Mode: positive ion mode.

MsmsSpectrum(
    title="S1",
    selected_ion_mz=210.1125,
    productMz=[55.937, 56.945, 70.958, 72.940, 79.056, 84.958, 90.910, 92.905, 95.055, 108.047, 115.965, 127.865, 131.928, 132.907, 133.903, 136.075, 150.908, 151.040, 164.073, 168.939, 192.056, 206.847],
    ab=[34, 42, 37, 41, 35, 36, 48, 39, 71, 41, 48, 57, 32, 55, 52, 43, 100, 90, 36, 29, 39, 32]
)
Tentative composition C11H16NO3+. Some main peaks are unassigned, so the spectrum may be mixed. Retention time: 2433 s.

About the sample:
Source given for the study: vinegar
Instrument: Agilent 5977B,  TripleTOF5600
Material: commercial vinegar
Study: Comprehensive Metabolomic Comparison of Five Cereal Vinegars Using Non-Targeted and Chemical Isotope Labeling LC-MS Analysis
Keywords: GC-MS, LC-MS
